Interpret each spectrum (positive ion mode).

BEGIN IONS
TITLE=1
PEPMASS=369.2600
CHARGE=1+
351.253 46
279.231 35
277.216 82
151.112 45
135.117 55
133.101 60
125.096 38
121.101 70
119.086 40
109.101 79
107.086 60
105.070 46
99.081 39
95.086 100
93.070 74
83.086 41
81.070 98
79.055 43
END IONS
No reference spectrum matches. Formula candidates: C19H38NaO5+ 0.09. By mass alone: 135.117 C10H15+, 133.101 C10H13+, 125.096 C8H13O+, 119.086 C9H11+, 109.101 C8H13+, 107.086 C8H11+, 105.070 C8H9+, 99.081 C6H11O+, 95.086 C7H11+, 93.070 C7H9+, 83.086 C6H11+, 81.070 C6H9+, 79.055 C6H7+. tR 261 s.

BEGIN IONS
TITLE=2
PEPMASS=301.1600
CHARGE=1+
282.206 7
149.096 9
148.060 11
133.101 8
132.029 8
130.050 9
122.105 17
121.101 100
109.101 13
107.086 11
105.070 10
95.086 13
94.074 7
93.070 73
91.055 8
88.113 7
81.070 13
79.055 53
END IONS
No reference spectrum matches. Formula candidates: C10H25N2O8+ 0.09. By mass alone: 130.050 C5H8NO3+, 109.101 C8H13+, 107.086 C8H11+, 105.070 C8H9+, 95.086 C7H11+, 93.070 C7H9+, 91.055 C7H7+, 88.113 C5H14N+, 81.070 C6H9+, 79.055 C6H7+. tR 261 s.

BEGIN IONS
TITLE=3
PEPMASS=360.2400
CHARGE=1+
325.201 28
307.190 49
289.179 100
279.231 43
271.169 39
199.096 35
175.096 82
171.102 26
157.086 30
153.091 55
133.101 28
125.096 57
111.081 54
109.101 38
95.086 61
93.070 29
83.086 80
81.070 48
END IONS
Best ion formula, uncertain: C18H34NO6+. (p = 0.74). tR 262 s.
Peak formulas, by exact mass: 81.070 = C6H9+ | 83.086 = C6H11+ | 93.070 = C7H9+ | 95.086 = C7H11+ | 109.101 = C8H13+ | 111.081 = C7H11O+ | 125.096 = C8H13O+ | 133.101 = C10H13+ | 153.091 = C9H13O2+ | 157.086 = C8H13O3+ | 171.102 = C9H15O3+ | 175.096 = C8H15O4+ | 199.096 = C10H15O4+ | 271.169 = C18H23O2+ loss of H11NO4 | 289.179 = C18H25O3+ loss of H9NO3 | 307.190 = C18H27O4+ loss of 2 H2O + NH3 | 325.201 = C18H29O5+ loss of H2O + NH3

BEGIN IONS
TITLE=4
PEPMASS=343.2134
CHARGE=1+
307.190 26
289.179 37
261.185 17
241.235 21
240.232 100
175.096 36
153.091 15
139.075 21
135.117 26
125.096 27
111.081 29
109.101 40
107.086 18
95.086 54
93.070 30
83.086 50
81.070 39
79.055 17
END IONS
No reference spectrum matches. Formula: undetermined. By mass alone: 135.117 C10H15+, 125.096 C8H13O+, 111.081 C7H11O+, 109.101 C8H13+, 107.086 C8H11+, 95.086 C7H11+, 93.070 C7H9+, 83.086 C6H11+, 81.070 C6H9+, 79.055 C6H7+. tR 262 s.

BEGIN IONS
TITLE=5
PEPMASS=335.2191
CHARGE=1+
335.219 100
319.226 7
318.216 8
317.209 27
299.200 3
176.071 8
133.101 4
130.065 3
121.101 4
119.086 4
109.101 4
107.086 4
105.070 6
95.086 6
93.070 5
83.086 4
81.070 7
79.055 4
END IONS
Tentatively the lipid FA 18:2;O2 (C18H32O4, [M+Na]+). (p = 0.58). tR 262 s.
Peak formulas, by exact mass: 79.055 = C6H7+ | 81.070 = C6H9+ | 83.086 = C6H11+ | 93.070 = C7H9+ | 95.086 = C7H11+ | 105.070 = C8H9+ | 107.086 = C8H11+ | 109.101 = C8H13+ | 119.086 = C9H11+ | 133.101 = C10H13+ | 317.209 = C18H30NaO3+ loss of H2O | 335.219 = precursor

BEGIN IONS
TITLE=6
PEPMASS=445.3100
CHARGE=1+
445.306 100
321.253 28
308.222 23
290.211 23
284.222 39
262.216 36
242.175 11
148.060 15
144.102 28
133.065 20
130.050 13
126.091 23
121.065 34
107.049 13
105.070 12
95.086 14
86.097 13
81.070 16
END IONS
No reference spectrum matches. Formula: undetermined. By mass alone: 130.050 C5H8NO3+, 126.091 C7H12NO+, 121.065 C8H9O+, 107.049 C7H7O+, 105.070 C8H9+, 95.086 C7H11+, 86.097 C5H12N+, 81.070 C6H9+. Possible markers: 86.097 (leucine or isoleucine immonium). tR 264 s.

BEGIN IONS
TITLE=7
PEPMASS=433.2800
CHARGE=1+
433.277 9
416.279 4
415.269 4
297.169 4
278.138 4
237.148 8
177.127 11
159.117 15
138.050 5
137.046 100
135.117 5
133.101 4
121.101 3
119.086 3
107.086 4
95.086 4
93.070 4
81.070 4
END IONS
Ion C23H37N4O4+, likely [M+H]+ of C23H36N4O4; structure open. (p = 0.76). tR 266 s.
Peak formulas, by exact mass: 93.070 = C7H9+ | 107.086 = C8H11+ | 135.117 = C10H15+ | 137.046 = C5H5N4O+ | 159.117 = C12H15+ | 177.127 = C12H17O+ | 237.148 = C14H21O3+ | 278.138 = C15H20NO4+ | 433.277 = precursor

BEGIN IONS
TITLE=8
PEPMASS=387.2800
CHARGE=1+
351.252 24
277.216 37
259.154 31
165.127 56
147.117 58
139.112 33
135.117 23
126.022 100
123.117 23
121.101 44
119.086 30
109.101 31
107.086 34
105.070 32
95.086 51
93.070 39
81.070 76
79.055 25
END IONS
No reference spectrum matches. Formula candidates: C27H35N2+ 0.08. By mass alone: 147.117 C11H15+, 135.117 C10H15+, 123.117 C9H15+, 119.086 C9H11+, 109.101 C8H13+, 107.086 C8H11+, 105.070 C8H9+, 95.086 C7H11+, 93.070 C7H9+, 81.070 C6H9+, 79.055 C6H7+. tR 267 s.

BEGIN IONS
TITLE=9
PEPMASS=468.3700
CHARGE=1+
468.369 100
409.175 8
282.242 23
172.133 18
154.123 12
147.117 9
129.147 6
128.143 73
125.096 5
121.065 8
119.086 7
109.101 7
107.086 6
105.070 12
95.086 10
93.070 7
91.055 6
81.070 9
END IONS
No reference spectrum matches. Formula candidates: C27H50NO5+ 0.37. By mass alone: 147.117 C11H15+, 128.143 C8H18N+, 125.096 C8H13O+, 121.065 C8H9O+, 119.086 C9H11+, 109.101 C8H13+, 107.086 C8H11+, 105.070 C8H9+, 95.086 C7H11+, 93.070 C7H9+, 91.055 C7H7+, 81.070 C6H9+. tR 267 s.

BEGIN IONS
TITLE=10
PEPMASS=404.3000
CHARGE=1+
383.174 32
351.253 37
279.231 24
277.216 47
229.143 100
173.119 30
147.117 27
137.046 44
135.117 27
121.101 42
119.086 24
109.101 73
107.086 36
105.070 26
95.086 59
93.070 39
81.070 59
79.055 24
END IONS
Composition C21H42NO6+; not identified further. This scan alone may not settle the call. (p = 0.92). tR 267 s.
Peak formulas, by exact mass: 79.055 = C6H7+ | 81.070 = C6H9+ | 93.070 = C7H9+ | 95.086 = C7H11+ | 105.070 = C8H9+ | 107.086 = C8H11+ | 109.101 = C8H13+ | 119.086 = C9H11+ | 135.117 = C10H15+ | 147.117 = C11H15+ | 173.119 = C12H15N+• | 229.143 = C12H21O4+ | 277.216 = C18H29O2+ | 279.231 = C18H31O2+ | 351.253 = C21H35O4+ loss of 2 H2O + NH3

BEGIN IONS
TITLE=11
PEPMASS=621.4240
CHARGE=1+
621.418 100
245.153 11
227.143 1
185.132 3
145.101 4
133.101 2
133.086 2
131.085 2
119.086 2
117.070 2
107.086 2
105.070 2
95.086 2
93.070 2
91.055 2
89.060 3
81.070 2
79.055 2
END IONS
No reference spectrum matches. Formula: undetermined. By mass alone: 145.101 C11H13+, 133.101 C10H13+, 133.086 C6H13O3+, 131.085 C10H11+, 119.086 C9H11+, 117.070 C9H9+, 107.086 C8H11+, 105.070 C8H9+, 95.086 C7H11+, 93.070 C7H9+, 91.055 C7H7+, 89.060 C4H9O2+, 81.070 C6H9+, 79.055 C6H7+. Possible markers: 91.055 (benzyl or tropylium), 89.060 (polyethylene glycol unit). tR 268 s.

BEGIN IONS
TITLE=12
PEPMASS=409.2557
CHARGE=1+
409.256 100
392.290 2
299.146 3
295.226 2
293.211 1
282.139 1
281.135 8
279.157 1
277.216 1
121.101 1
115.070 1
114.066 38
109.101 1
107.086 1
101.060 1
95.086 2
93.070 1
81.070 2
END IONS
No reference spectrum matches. Formula candidates: C19H33N6O4+ 0.08. By mass alone: 114.066 C4H8N3O+. tR 268 s.

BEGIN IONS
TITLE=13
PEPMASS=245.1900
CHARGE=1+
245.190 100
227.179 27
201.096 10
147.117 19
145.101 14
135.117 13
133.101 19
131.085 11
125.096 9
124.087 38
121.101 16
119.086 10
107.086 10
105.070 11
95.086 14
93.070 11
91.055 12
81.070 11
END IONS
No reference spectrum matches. Formula: undetermined. Neutral losses: H2O to 227.179. By mass alone: 147.117 C11H15+, 145.101 C11H13+, 135.117 C10H15+, 133.101 C10H13+, 131.085 C10H11+, 125.096 C8H13O+, 119.086 C9H11+, 107.086 C8H11+, 105.070 C8H9+, 95.086 C7H11+, 93.070 C7H9+, 91.055 C7H7+, 81.070 C6H9+. Possible markers: 91.055 (benzyl or tropylium). tR 269 s.

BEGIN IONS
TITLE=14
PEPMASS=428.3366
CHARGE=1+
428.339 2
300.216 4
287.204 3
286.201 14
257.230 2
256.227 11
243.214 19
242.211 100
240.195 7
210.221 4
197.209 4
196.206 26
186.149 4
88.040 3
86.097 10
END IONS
Best ion formula, uncertain: C24H46NO5+. This scan alone may not settle the call. (p = 0.86). tR 269 s.
Peak formulas, by exact mass: 86.097 = C5H12N+ | 196.206 = C13H26N+ | 240.195 = C14H26NO2+ | 242.211 = C14H28NO2+ | 256.227 = C15H30NO2+ | 286.201 = C15H28NO4+ | 428.339 = precursor

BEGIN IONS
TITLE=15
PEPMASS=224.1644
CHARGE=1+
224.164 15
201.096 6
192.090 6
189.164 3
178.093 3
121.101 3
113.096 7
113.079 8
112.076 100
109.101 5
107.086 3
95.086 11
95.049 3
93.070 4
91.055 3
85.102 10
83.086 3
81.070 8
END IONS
Ion C13H22NO2+, likely [M+H]+ of C13H21NO2; structure open. (p = 0.84). tR 269 s.
Peak formulas, by exact mass: 81.070 = C6H9+ | 85.102 = C6H13+ | 93.070 = C7H9+ | 95.086 = C7H11+ | 109.101 = C8H13+ | 112.076 = C6H10NO+ | 113.096 = C7H13O+ | 224.164 = precursor

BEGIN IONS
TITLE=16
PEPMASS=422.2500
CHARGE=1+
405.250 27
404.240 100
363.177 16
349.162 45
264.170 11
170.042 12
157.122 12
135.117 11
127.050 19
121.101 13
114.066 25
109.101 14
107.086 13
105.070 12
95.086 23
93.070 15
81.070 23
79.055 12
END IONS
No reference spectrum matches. Formula candidates: C18H36N3O8+ 0.30; C19H32N7O4+ 0.18. Neutral losses: H2O to 404.240, C3H9N to 363.177. By mass alone: 135.117 C10H15+, 127.050 C5H7N2O2+, 114.066 C4H8N3O+, 109.101 C8H13+, 107.086 C8H11+, 105.070 C8H9+, 95.086 C7H11+, 93.070 C7H9+, 81.070 C6H9+, 79.055 C6H7+. tR 270 s.

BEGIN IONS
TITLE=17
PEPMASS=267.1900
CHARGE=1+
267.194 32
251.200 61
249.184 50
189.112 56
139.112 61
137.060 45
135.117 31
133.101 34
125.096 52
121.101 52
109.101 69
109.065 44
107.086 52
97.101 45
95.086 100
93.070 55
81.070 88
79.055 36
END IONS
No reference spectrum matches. Formula: undetermined. By mass alone: 135.117 C10H15+, 133.101 C10H13+, 109.101 C8H13+, 107.086 C8H11+, 97.101 C7H13+, 95.086 C7H11+, 93.070 C7H9+, 81.070 C6H9+, 79.055 C6H7+. tR 270 s.

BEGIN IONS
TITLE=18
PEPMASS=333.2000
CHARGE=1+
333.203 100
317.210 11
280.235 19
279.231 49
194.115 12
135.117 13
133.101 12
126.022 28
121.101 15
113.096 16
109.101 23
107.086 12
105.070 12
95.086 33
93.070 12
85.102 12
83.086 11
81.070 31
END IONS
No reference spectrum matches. Formula: undetermined. By mass alone: 135.117 C10H15+, 133.101 C10H13+, 113.096 C7H13O+, 109.101 C8H13+, 107.086 C8H11+, 105.070 C8H9+, 95.086 C7H11+, 93.070 C7H9+, 85.102 C6H13+, 83.086 C6H11+, 81.070 C6H9+. tR 271 s.

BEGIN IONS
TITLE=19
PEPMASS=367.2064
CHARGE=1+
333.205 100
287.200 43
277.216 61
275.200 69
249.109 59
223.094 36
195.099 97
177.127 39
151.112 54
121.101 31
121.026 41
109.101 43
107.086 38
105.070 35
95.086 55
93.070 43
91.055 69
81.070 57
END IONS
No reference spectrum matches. Formula: undetermined. By mass alone: 109.101 C8H13+, 107.086 C8H11+, 105.070 C8H9+, 95.086 C7H11+, 93.070 C7H9+, 91.055 C7H7+, 81.070 C6H9+. Possible markers: 91.055 (benzyl or tropylium). tR 271 s.

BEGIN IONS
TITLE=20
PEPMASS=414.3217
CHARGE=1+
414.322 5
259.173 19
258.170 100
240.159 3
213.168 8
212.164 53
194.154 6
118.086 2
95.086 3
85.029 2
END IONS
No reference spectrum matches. Formula candidates: C23H44NO5+ 0.75. The first would be C23H43NO5 as [M+H]+. If C23H44NO5+: peaks explained: 258.170 C13H24NO4+, 212.164 C12H22NO2+, 194.154 C12H20NO+. tR 271 s.

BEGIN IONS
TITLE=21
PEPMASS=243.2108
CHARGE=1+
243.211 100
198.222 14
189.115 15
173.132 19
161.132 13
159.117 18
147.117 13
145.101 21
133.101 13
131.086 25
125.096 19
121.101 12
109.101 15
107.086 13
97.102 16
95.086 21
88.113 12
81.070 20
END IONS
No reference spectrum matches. Formula: undetermined. By mass alone: 173.132 C13H17+, 161.132 C12H17+, 159.117 C12H15+, 147.117 C11H15+, 145.101 C11H13+, 133.101 C10H13+, 131.086 C10H11+, 109.101 C8H13+, 107.086 C8H11+, 97.102 C7H13+, 95.086 C7H11+, 81.070 C6H9+. tR 271 s.

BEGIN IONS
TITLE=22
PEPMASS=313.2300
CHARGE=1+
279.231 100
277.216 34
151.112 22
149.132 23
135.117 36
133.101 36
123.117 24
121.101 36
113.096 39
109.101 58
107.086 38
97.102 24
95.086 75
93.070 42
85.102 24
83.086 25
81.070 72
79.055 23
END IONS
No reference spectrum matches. Formula: undetermined. By mass alone: 149.132 C11H17+, 135.117 C10H15+, 123.117 C9H15+, 113.096 C7H13O+, 109.101 C8H13+, 107.086 C8H11+, 97.102 C7H13+, 95.086 C7H11+, 93.070 C7H9+, 85.102 C6H13+, 83.086 C6H11+, 81.070 C6H9+, 79.055 C6H7+. tR 272 s.

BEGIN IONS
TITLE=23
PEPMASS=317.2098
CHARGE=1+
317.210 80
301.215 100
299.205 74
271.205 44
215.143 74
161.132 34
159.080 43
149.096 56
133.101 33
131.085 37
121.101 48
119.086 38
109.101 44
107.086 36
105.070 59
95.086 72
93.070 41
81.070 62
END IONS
Composition C20H29O3+; not identified further. (p = 0.99). tR 272 s.
Peak formulas, by exact mass: 81.070 = C6H9+ | 93.070 = C7H9+ | 95.086 = C7H11+ | 105.070 = C8H9+ | 107.086 = C8H11+ | 109.101 = C8H13+ | 119.086 = C9H11+ | 131.085 = C10H11+ | 133.101 = C10H13+ | 149.096 = C10H13O+ | 159.080 = C11H11O+ | 161.132 = C12H17+ | 215.143 = C15H19O+ | 271.205 = C19H27O+ loss of CH2O2 | 317.210 = precursor

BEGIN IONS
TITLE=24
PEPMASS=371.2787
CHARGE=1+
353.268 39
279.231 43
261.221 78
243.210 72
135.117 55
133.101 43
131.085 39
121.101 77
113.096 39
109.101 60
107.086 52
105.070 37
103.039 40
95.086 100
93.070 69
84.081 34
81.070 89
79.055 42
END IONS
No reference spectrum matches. Formula: undetermined. Neutral losses: H2O to 353.268. By mass alone: 135.117 C10H15+, 133.101 C10H13+, 131.085 C10H11+, 113.096 C7H13O+, 109.101 C8H13+, 107.086 C8H11+, 105.070 C8H9+, 103.039 C4H7O3+, 95.086 C7H11+, 93.070 C7H9+, 84.081 C5H10N+, 81.070 C6H9+, 79.055 C6H7+. Possible markers: 84.081 (lysine or pipecolate immonium). tR 273 s.

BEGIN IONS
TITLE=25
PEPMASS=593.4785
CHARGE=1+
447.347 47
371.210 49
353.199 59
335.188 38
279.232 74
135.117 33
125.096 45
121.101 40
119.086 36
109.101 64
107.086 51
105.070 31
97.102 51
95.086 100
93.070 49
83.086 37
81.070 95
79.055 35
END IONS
Best ion formula, uncertain: C36H65O6+. (p = 0.78). tR 273 s.
Peak formulas, by exact mass: 79.055 = C6H7+ | 81.070 = C6H9+ | 83.086 = C6H11+ | 93.070 = C7H9+ | 95.086 = C7H11+ | 97.102 = C7H13+ | 105.070 = C8H9+ | 107.086 = C8H11+ | 109.101 = C8H13+ | 119.086 = C9H11+ | 125.096 = C8H13O+ | 135.117 = C10H15+ | 279.232 = C18H31O2+ | 447.347 = C28H47O4+

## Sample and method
Organism or sample type: Homo sapiens
Instrument: Q Exactive
Preparation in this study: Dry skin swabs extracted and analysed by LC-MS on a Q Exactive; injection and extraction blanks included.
Time: 18 days since placement
Clinical group: post rupture
Material: skin swab, left hip (dry swab)
Dataset: Swabs from Forensics Body Decomposition Project
